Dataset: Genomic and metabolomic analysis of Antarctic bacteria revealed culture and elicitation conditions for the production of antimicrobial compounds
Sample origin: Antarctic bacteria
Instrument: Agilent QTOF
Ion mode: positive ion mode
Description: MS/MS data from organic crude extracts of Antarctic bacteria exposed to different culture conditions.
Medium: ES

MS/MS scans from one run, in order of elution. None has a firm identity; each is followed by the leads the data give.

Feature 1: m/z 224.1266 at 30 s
50.0164 : 16
51.0243 : 88 = C4H3+ loss of C8H15NO3
53.0405 : 30
55.9339 : 16
58.0639 : 10 = C3H8N+ loss of C9H10O3
65.0399 : 51 = C5H5+ loss of C7H13NO3
68.0498 : 11 = C4H6N+ loss of C8H12O3
77.0384 : 100 = C6H5+ loss of C6H13NO3
78.0462 : 32
80.9438 : 10
91.0552 : 80 = C7H7+ loss of C5H11NO3
102.0470 : 14
105.0591 : 28
143.8553 : 17
Which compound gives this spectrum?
Ion formula C12H18NO3+; adduct and structure open. This scan alone may not settle the call.

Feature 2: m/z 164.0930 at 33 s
50.0126 : 28
51.0222 : 18 = C4H3+ loss of C3H7N5
60.9876 : 12
65.0142 : 47 = C3HN2+ loss of C4H9N3
65.0390 : 25
66.0213 : 100
67.0281 : 44 = C3H3N2+ loss of C4H7N3
68.0309 : 15
77.0379 : 25
79.0293 : 21 = C4H3N2+ loss of C3H7N3
90.1193 : 80
93.0305 : 38
94.0416 : 37
96.0497 : 18
What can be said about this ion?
Ion C7H10N5+, likely [M+H]+ of C7H9N5; structure open.
Chance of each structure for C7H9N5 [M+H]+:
6-dimethylaminopurine, CN(C)c1ncnc2nc[nH]c12, p=0.39
other, p=0.61

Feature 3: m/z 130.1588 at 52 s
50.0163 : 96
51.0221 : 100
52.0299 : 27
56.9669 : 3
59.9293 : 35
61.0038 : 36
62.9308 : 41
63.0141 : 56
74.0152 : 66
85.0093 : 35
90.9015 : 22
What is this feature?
Tentative composition C8H20N+. This scan alone may not settle the call. Some main peaks are unassigned, so the spectrum may be mixed.

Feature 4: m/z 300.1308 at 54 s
52.0261 : 5
53.0022 : 10 = C3HO+
56.9630 : 8
65.0385 : 73 = C5H5+
66.0449 : 9
77.0381 : 100 = C6H5+
78.0414 : 7
79.0526 : 6 = C6H7+
89.0355 : 5 = C2H5N2O2+
91.0552 : 18 = C7H7+
92.0504 : 37 = C6H6N+
93.0551 : 16
112.8944 : 5
117.0545 : 11 = C5H9O3+ loss of C11H9N3
What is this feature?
Ion C16H18N3O3+, likely [M+H]+ of C16H17N3O3; structure open.

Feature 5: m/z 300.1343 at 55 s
51.0238 : 40 = C4H3+
65.0389 : 72 = C5H5+
77.0381 : 100 = C6H5+
78.0482 : 10
80.0483 : 28 = C5H6N+
91.0543 : 15 = C7H7+
92.0487 : 62 = C6H6N+
94.0587 : 13
115.0538 : 41 = C9H7+ loss of C7H11N3O3
119.0578 : 15
141.0557 : 15 = C7H9O3+ loss of C9H9N3
195.0896 : 15 = C13H11N2+ loss of C3H7NO3
206.0770 : 12
226.1566 : 10
What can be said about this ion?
Ion C16H18N3O3+, likely [M+H]+ of C16H17N3O3; structure open. This scan alone may not settle the call.

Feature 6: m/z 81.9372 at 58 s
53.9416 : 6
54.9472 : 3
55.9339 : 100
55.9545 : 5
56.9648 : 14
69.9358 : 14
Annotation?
Reads as inorganic or metal-containing ion.

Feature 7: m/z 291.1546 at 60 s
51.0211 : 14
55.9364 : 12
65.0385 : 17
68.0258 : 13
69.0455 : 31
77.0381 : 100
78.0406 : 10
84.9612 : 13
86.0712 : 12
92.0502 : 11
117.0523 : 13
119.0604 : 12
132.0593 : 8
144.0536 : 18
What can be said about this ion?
Small ions: 69.0455 C3H5N2+, 65.0385 C5H5+. Tentative formulas, best first: C12H23N2O6+ (score 0.22, explains 71%); C13H19N6O2+ (score 0.11, explains 80%). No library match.

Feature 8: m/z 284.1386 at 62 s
51.0234 : 37 = C4H3+
55.9323 : 9
63.0217 : 13 = C5H3+
65.0387 : 21 = C5H5+
66.0458 : 9
71.9534 : 11
76.0159 : 7
77.0381 : 100 = C6H5+
79.0522 : 13
91.0499 : 10 = C2H7N2O2+ loss of C14H11N
116.0524 : 6
142.0756 : 9
167.0604 : 6 = C11H7N2+ loss of C5H11NO2
213.0777 : 6
Best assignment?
Ion C16H18N3O2+, likely [M+H]+ of C16H17N3O2; structure open.

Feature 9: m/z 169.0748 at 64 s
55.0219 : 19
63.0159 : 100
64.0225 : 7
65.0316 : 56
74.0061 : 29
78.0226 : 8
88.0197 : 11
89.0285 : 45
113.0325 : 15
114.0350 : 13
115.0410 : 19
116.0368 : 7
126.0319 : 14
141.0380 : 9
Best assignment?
Ion formula C11H9N2+; adduct and structure open. This scan alone may not settle the call. Some main peaks are unassigned, so the spectrum may be mixed.

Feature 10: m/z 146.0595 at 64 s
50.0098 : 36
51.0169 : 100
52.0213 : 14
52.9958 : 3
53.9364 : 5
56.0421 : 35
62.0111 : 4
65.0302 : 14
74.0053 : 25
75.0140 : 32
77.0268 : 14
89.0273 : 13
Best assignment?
Ion formula C9H8NO+; adduct and structure open. Some main peaks are unassigned, so the spectrum may be mixed.

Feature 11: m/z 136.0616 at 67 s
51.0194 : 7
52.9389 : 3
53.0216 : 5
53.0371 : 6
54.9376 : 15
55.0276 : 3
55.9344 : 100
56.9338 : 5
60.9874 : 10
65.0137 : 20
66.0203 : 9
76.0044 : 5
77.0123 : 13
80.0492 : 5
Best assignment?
Tentative composition C5H6N5+. Some main peaks are unassigned, so the spectrum may be mixed.

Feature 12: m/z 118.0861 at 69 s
50.0146 : 100
51.0230 : 96 = C4H3+ loss of CH9NO2
52.0246 : 5
55.0264 : 8
55.9342 : 5
56.0501 : 20 = C3H6N+ loss of C2H6O2
58.0641 : 31 = C3H8N+ loss of C2H4O2
60.9851 : 5
64.0036 : 8
What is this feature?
Tentative composition C5H12NO2+.

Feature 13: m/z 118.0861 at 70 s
51.0228 : 87 = C4H3+ loss of CH9NO2
51.1776 : 6
55.9313 : 44
58.0656 : 100 = C3H8N+ loss of C2H4O2
What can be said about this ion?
Tentative composition C5H12NO2+.

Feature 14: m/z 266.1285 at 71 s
51.0228 : 55 = C4H3+
65.0383 : 100 = C5H5+
66.0437 : 2
77.0383 : 58 = C6H5+ loss of C10H11N3O
84.9398 : 2
92.0495 : 21 = C6H6N+ loss of C10H10N2O
93.0512 : 2
97.9092 : 2
128.0591 : 2
129.0726 : 3
140.0483 : 4
151.0564 : 1
166.0600 : 2
167.0652 : 2
What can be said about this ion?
Ion C16H16N3O+, likely [M+H]+ of C16H15N3O; structure open.

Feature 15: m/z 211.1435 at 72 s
51.0213 : 14 = C4H3+ loss of C7H16N2O2
54.0318 : 9
68.0451 : 3
70.0648 : 100 = C4H8N+ loss of C7H11NO2
71.0672 : 2
77.0386 : 12 = C6H5+ loss of C5H14N2O2
78.0400 : 8
80.0502 : 6 = C5H6N+ loss of C6H13NO2
82.0645 : 3
89.0383 : 5 = C7H5+ loss of C4H14N2O2
95.0650 : 5
122.0799 : 8
152.0568 : 8
154.8489 : 8
Annotation?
Tentatively Cyclo(proline-leucine), CC(C)CC1NC(=O)C2CCCN2C1=O or a related isomer (C11H18N2O2, [M+H]+).
Chance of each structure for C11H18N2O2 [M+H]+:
Cyclo(proline-leucine), CC(C)CC1NC(=O)C2CCCN2C1=O, p=0.50
other, p=0.50

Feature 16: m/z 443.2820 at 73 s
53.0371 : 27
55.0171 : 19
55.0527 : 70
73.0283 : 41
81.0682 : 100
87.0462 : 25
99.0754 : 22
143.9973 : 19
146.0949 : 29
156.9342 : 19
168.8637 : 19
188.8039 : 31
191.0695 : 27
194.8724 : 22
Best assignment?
Small ions: 73.0283 C3H5O2+, 55.0527 C4H7+, 55.0171 C3H3O+. No formula scored well. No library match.

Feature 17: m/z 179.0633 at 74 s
51.0219 : 54 = C4H3+ loss of C5H8N2S
57.9876 : 53
63.0234 : 36 = C5H3+ loss of C4H8N2S
65.0368 : 49 = C5H5+ loss of C4H6N2S
68.9794 : 100 = C3HS+ loss of C6H10N2
69.9866 : 65
83.9802 : 22
90.0335 : 19 = C6H4N+ loss of C3H7NS
92.9803 : 23
94.9935 : 27 = C5H3S+ loss of C4H8N2
96.0038 : 48
108.0018 : 90
109.0113 : 25 = C6H5S+ loss of C3H6N2
109.9965 : 27
What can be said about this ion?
Tentatively N,N-dimethyl-1,3-benzothiazol-2-amine, CN(C)c1nc2ccccc2s1 (C9H10N2S, [M+H]+).
Chance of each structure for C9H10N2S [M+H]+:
N,N-dimethyl-1,3-benzothiazol-2-amine, CN(C)c1nc2ccccc2s1, p=0.60
other, p=0.40

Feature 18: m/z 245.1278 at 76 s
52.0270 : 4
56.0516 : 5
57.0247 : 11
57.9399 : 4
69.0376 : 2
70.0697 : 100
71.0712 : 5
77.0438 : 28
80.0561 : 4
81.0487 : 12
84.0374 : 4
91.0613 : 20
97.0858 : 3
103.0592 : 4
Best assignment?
Ion C14H17N2O2+, likely [M+H]+ of C14H16N2O2; structure open. Some main peaks are unassigned, so the spectrum may be mixed.

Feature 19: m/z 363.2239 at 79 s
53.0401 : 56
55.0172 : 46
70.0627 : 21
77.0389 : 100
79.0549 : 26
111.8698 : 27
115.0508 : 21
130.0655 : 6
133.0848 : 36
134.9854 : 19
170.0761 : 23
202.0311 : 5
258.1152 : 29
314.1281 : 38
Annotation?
Small ions: 130.0655 C9H8N+, 79.0549 C6H7+, 77.0389 C6H5+, 55.0172 C3H3O+. No formula scored well. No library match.

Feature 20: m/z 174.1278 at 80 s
51.0228 : 100 = C4H3+ loss of C8H13N
52.0173 : 13 = C3H2N+ loss of C9H14
63.0219 : 16 = C5H3+ loss of C7H13N
65.0265 : 15
77.0383 : 84 = C6H5+ loss of C6H11N
78.0415 : 15
89.0380 : 61 = C7H5+ loss of C5H11N
90.0408 : 18
91.0533 : 16 = C7H7+ loss of C5H9N
92.0536 : 18
103.0537 : 23 = C8H7+ loss of C4H9N
115.0532 : 60 = C9H7+ loss of C3H9N
116.0549 : 16
130.0609 : 21
Identity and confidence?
Tentatively 2,2,4-Trimethyl-1,2-dihydroquinoline, CC1=CC(C)(C)Nc2ccccc21 (C12H15N, [M+H]+).
Chance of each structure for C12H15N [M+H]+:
2,2,4-Trimethyl-1,2-dihydroquinoline, CC1=CC(C)(C)Nc2ccccc21, p=0.54
other, p=0.46

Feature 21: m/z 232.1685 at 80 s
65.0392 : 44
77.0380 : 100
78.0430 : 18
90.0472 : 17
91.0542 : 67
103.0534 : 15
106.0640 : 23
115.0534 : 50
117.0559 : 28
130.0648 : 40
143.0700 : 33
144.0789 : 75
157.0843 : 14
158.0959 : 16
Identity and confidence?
Tentative formulas, best first: C15H22NO+ (score 0.82, explains 74%). The first would be C15H21NO as [M+H]+. Assuming C15H22NO+: main product ions: 158.0959 C11H12N+, 144.0789 C10H10N+, 130.0648 C9H8N+, 115.0534 C9H7+, 106.0640 C7H8N+, 103.0534 C8H7+, 91.0542 C7H7+, 77.0380 C6H5+, 65.0392 C5H5+. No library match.

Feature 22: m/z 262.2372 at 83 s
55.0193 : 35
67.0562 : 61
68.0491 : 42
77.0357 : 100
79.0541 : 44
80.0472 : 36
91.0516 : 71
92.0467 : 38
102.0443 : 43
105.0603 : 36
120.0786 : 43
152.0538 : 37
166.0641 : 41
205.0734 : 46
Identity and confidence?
Tentative composition C14H32NO3+. This scan alone may not settle the call. Some main peaks are unassigned, so the spectrum may be mixed.

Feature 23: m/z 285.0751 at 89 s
50.0143 : 32
51.0227 : 66 = C4H3+
65.0376 : 58 = C5H5+
77.0382 : 67 = C6H5+
78.0459 : 36
89.0378 : 96 = C7H5+ loss of C9H8O5
90.0464 : 40
91.0546 : 46 = C7H7+ loss of C9H6O5
96.0184 : 38
106.0398 : 32
118.0399 : 100
131.0455 : 36
139.0542 : 41 = C11H7+ loss of C5H6O5
141.0676 : 36
Identity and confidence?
[M+H]+ of C16H12O5; probably Glycitein, COc1cc2c(=O)c(-c3ccc(O)cc3)coc2cc1O or a near isomer.
Chance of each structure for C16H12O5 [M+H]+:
Glycitein, COc1cc2c(=O)c(-c3ccc(O)cc3)coc2cc1O, p=0.46
Prunetin, COc1cc(O)c2c(=O)c(-c3ccc(O)cc3)coc2c1, p=0.20
other, p=0.34

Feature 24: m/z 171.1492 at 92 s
53.0396 : 5 = C4H5+ loss of C5H14N2O
55.0536 : 100 = C4H7+ loss of C5H12N2O
56.0134 : 24 = C2H2NO+ loss of C7H17N
72.0487 : 25
79.0511 : 4
Best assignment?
Ion C9H19N2O+, likely [M+H]+ of C9H18N2O; structure open.
Chance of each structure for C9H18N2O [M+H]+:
3-Cyclohexyl-1,1-dimethylurea, CN(C)C(=O)NC1CCCCC1, p=0.14
N,N-dimethylazepane-1-carboxamide, CN(C)C(=O)N1CCCCCC1, p=0.05
other, p=0.81

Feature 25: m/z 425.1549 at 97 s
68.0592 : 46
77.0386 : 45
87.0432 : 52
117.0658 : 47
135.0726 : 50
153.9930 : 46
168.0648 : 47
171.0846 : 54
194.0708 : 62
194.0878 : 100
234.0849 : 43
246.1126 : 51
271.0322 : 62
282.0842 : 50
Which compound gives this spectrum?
Small ions: 87.0432 C4H7O2+, 77.0386 C6H5+. No formula scored well. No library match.

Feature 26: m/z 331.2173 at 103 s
115.0539 : 33 = C9H7+
143.0735 : 17
144.0812 : 22 = C10H10N+ loss of C13H17N
156.0802 : 25 = C11H10N+ loss of C12H17N
157.0883 : 38
158.0959 : 100 = C11H12N+ loss of C12H15N
159.0991 : 16
171.1042 : 36
258.1296 : 24
284.1331 : 17
285.1375 : 53
286.1413 : 22
299.1554 : 59
300.1550 : 18
Best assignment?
Tentatively CN1C(=CC2=[N+](C)c3ccccc3C2(C)C)C(C)(C)c2ccccc21 (C23H27N2, [M]+).
Chance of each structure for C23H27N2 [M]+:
CN1C(=CC2=[N+](C)c3ccccc3C2(C)C)C(C)(C)c2ccccc21, p=0.60
other, p=0.40

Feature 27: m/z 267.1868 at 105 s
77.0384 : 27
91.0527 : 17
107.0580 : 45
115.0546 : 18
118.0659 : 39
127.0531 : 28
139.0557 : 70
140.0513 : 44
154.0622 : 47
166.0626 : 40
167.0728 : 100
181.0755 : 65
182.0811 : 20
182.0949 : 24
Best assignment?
Tentative composition C18H23N2+. This scan alone may not settle the call.

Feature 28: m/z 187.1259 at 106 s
51.0242 : 11 = C4H3+ loss of C5H16N2S
53.0371 : 20 = C4H5+ loss of C5H14N2S
55.0534 : 52 = C4H7+ loss of C5H12N2S
57.0449 : 21 = C2H5N2+ loss of C7H14S
65.0344 : 11
72.9978 : 100
81.0683 : 20 = C6H9+ loss of C3H10N2S
88.0208 : 36 = C3H6NS+ loss of C6H13N
91.0499 : 6
115.0533 : 9
128.0648 : 19
129.0683 : 3
What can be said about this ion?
Ion C9H19N2S+, likely [M+H]+ of C9H18N2S; structure open. This scan alone may not settle the call.

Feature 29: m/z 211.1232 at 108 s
51.0226 : 93 = C4H3+ loss of C10H12N2
63.0222 : 23 = C5H3+ loss of C9H12N2
65.0388 : 56 = C5H5+ loss of C9H10N2
66.0469 : 26
77.0392 : 100 = C6H5+ loss of C8H10N2
89.0384 : 50 = C7H5+ loss of C7H10N2
91.0541 : 47 = C7H7+ loss of C7H8N2
115.0549 : 32 = C9H7+ loss of C5H8N2
116.0554 : 23
117.0585 : 28
139.0545 : 45 = C11H7+ loss of C3H8N2
140.0499 : 49 = C10H6N+ loss of C4H9N
166.0643 : 41 = C12H8N+ loss of C2H7N
167.0685 : 40
Annotation?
Ion C14H15N2+, likely [M+H]+ of C14H14N2; structure open.
Chance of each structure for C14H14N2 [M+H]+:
N,N-diphenylaziridin-1-amine, c1ccc(N(c2ccccc2)N2CC2)cc1, p=0.07
2-ethenyl-1,1-diphenylhydrazine, C=CNN(c1ccccc1)c1ccccc1, p=0.05
other, p=0.88
